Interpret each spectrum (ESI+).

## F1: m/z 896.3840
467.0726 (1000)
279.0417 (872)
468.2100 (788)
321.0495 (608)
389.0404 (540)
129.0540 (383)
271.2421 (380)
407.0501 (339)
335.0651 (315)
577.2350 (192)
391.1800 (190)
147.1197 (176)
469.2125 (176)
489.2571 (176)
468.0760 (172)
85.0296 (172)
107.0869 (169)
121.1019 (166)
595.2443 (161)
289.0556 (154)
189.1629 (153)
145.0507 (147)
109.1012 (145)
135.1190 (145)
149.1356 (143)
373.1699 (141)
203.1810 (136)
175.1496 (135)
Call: Small ions: 121.1019 C9H13+, 109.1012 C8H13+. RT = 5.4 min

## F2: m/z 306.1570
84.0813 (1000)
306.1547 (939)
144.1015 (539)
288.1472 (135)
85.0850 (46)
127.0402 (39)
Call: Mass differences fit H2O to 288.1472. Small ions: 84.0813 C5H10N+. Commonly read as 84.0813 (lysine or pipecolate immonium), though other structures fit. Tentative formulas, best first: C13H24NO7+ (score 0.35, explains 69%). RT = 5.4 min

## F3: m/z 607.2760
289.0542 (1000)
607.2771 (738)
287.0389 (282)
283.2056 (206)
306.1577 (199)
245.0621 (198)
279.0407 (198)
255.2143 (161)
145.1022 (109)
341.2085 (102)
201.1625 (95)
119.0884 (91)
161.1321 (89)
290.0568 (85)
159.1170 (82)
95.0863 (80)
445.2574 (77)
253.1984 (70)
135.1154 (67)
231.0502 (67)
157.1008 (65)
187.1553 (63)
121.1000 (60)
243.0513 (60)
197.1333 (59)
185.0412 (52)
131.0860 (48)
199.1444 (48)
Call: Small ions: 161.1321 C12H17+, 159.1170 C12H15+, 157.1008 C12H13+, 95.0863 C7H11+. RT = 5.4 min

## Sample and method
Source given for the study: food metagenome
Mass spectrometer: maXis
Sample metadata: setting: food; method: C18 RP-UHPLC, positive mode, Bruker maXis Impact; extract: ethanol; food type: Pepper_hot_chili_raw; material: pepperonchini
Dataset: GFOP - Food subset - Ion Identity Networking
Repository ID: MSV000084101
